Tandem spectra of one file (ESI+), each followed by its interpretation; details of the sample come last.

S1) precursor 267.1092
>70%: [99.0806 [C6H11O+ loss of C5H4N4O3]]
30-70%: [81.0701 [C6H9+ loss of C5H6N4O4], 87.0442 [C4H7O2+ loss of C7H8N4O2], 89.0599 [C4H9O2+ loss of C7H6N4O2], 143.1069 [C8H15O2+ loss of C3N4O2], 221.1036 [C10H13N4O2+ loss of CH2O2], 267.1090 [C11H15N4O4+ precursor]]
10-30%: [83.0857 [C6H11+ loss of C5H4N4O4], 107.0704 [C4H11O3+ loss of C7H4N4O], 138.0663 [C6H8N3O+ loss of C5H7NO3], 181.0722 [C7H9N4O2+ loss of C4H6O2], 187.1331, 249.0980 [C11H13N4O3+ loss of H2O]]
<10%: [75.0444 [C3H7O2+ loss of C8H8N4O2], 79.0545 [C6H7+ loss of C5H8N4O4], 131.1069, 133.0861, 161.1174, 193.0721 [C8H9N4O2+ loss of C3H6O2], 211.0827 [C8H11N4O3+ loss of C3H4O], 249.1703]
Interpretation: Likely 1-(3-carboxypropyl)-3,7-dimethylxanthine, Cn1cnc2c1c(=O)n(CCCC(=O)O)c(=O)n2C or a close isomer (C11H14N4O4, [M+H]+). Likely class: Imidazopyrimidines. It comes off at 3.7 min.
Chance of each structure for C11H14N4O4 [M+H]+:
1-(3-carboxypropyl)-3,7-dimethylxanthine, Cn1cnc2c1c(=O)n(CCCC(=O)O)c(=O)n2C, p=0.30
1-(3-hydroperoxybut-3-enyl)-3,7-dimethylpurine-2,6-dione, C=C(CCn1c(=O)c2c(ncn2C)n(C)c1=O)OO, p=0.04
not listed, p=0.66

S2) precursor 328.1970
>70%: [117.0547 [C5H9O3+]]
10-30%: [89.0598 [C4H9O2+ (piece *CCOCCO)], 103.0391 [C4H7O3+], 103.0754 [C5H11O2+], 133.0860, 311.1704 [C13H27O8+ loss of NH3]]
<10%: [147.1016 [C7H15O3+ loss of C6H15NO5], 161.0810 [C7H13O4+ loss of C6H17NO4], 177.1123 [C8H17O4+ (piece *CCOCCOCCOCCO)]]
Interpretation: [M+NH4]+ of C13H26O8, probably COC(=O)COCCOCCOCCOCCOCCO. It comes off at 3.7 min.
Chance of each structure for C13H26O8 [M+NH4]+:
COC(=O)COCCOCCOCCOCCOCCO, p=0.72
not listed, p=0.28

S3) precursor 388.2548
>70%: [87.0443 [C4H7O2+]]
30-70%: [89.0600 [C4H9O2+]]
10-30%: [117.0549 [C5H9O3+], 131.0706 [C6H11O3+], 133.0862, 219.1233]
<10%: [113.0599 [C6H9O2+], 175.0971 [C8H15O4+], 177.1125 [C8H17O4+], 181.0978, 307.1764 [C14H27O7+ loss of C2H11NO2], 371.2285 [C16H35O9+ loss of NH3]]
Interpretation: [M+NH4]+ of C16H34O9; a weak lead is COC(COCCOCCOCCOCCOCCOCCO)OC or something close to it. It comes off at 3.8 min.
Chance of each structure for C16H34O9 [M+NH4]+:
Octaethylene glycol, OCCOCCOCCOCCOCCOCCOCCOCCO, p=0.30
COC(COCCOCCOCCOCCOCCOCCO)OC, p=0.15
not listed, p=0.55

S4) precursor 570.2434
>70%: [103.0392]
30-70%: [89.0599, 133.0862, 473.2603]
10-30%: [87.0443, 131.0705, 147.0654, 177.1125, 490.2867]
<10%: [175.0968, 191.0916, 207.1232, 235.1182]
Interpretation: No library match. Candidate ion formulas, none certain: C20H44NO15S+, score 0.10. Precursor loses SO3 to 490.2867. By mass alone: 147.0654 C6H11O4+, 131.0705 C6H11O3+, 103.0392 C4H7O3+, 89.0599 C4H9O2+, 87.0443 C4H7O2+. Commonly read as 89.0599 (polyethylene glycol unit), though other structures fit. It comes off at 3.8 min.

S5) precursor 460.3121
>70%: [89.0599 [C4H9O2+], 133.0862]
30-70%: [177.1125 [C8H17O4+], 415.2545 [C18H39O10+ loss of C2H7N]]
10-30%: [460.3123 [C20H46NO10+ precursor]]
<10%: [87.0443 [C4H7O2+], 221.1390 [C10H21O5+]]
Interpretation: Tentatively PEG-10EO, CCOCCOCCOCCOCCOCCOCCOCCOCCOCCO (C20H42O10, [M+NH4]+). It comes off at 3.8 min.
Chance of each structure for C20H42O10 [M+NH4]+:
PEG-10EO, CCOCCOCCOCCOCCOCCOCCOCCOCCOCCO, p=0.55
not listed, p=0.45

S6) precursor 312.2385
>70%: [103.0756 [C5H11O2+], 295.1294]
30-70%: [117.0548 [C5H9O3+ loss of C9H25NO3], 267.1807 [C12H27O6+ loss of C2H7N]]
10-30%: [87.0443 [C4H7O2+], 99.0443 [C5H7O2+], 103.0391 [C4H7O3+], 147.1018 [C7H15O3+ loss of C7H19NO3], 182.0449, 224.0560]
<10%: [89.0599 [C4H9O2+], 101.0601 [C5H9O2+], 127.0756 [C7H11O2+ loss of C7H23NO4], 133.0862, 294.0988, 294.1367, 312.2383 [C14H34NO6+ precursor]]
Interpretation: Ion C14H34NO6+, likely [M+NH4]+ of C14H30O6; structure open. Likely class: Organooxygen compounds. It comes off at 3.8 min.

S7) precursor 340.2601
>70%: [322.2496 [C18H32N3O2+ loss of H2O], 340.2597 [C18H34N3O3+ precursor]]
30-70%: [209.1653 [C12H21N2O+ loss of C6H13NO2]]
10-30%: [96.0809 [C6H10N+], 113.1076 [C6H13N2+], 114.0916 [C6H12NO+], 227.1759 [C12H23N2O2+ loss of C6H11NO]]
<10%: [226.1917 [C12H24N3O+ loss of C6H10O2]]
Interpretation: [M+H]+ of C18H33N3O3, probably O=C1CCCCCNC(=O)CCCCCNC(=O)CCCCCN1. It comes off at 3.8 min.
Chance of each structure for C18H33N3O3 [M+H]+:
O=C1CCCCCNC(=O)CCCCCNC(=O)CCCCCN1, p=0.74
not listed, p=0.26

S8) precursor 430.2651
>70%: [87.0443 [C4H7O2+], 89.0599 [C4H9O2+], 103.0391 [C4H7O3+]]
30-70%: [133.0861, 385.2078 [C16H33O10+ loss of C2H7N]]
10-30%: [113.0599 [C6H9O2+], 131.0705 [C6H11O3+], 147.0654 [C6H11O4+], 175.0969 [C8H15O4+], 177.1124 [C8H17O4+], 235.1179 [C10H19O6+ loss of C8H21NO4], 430.2650 [C18H40NO10+ precursor]]
<10%: [107.0704 [C4H11O3+], 163.0971 [C7H15O4+], 191.0917 [C8H15O5+], 207.1233 [C9H19O5+], 219.1232 [C10H19O5+], 339.2014 [C15H31O8+ loss of C3H9NO2], 367.1966 [C16H31O9+ loss of C2H9NO]]
Interpretation: Tentatively CCOC(=O)COCCOCCOCCOCCOCCOCCOCCO (C18H36O10, [M+NH4]+). Likely class: Carboxylic acids and derivatives. It comes off at 3.7 min.
Chance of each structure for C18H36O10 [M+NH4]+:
CCOC(=O)COCCOCCOCCOCCOCCOCCOCCO, p=0.58
COC(=O)CCOCCOCCOCCOCCOCCOCCOCCO, p=0.05
not listed, p=0.37

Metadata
Source given for the study: environmental samples
MS platform: Q Exactive
Study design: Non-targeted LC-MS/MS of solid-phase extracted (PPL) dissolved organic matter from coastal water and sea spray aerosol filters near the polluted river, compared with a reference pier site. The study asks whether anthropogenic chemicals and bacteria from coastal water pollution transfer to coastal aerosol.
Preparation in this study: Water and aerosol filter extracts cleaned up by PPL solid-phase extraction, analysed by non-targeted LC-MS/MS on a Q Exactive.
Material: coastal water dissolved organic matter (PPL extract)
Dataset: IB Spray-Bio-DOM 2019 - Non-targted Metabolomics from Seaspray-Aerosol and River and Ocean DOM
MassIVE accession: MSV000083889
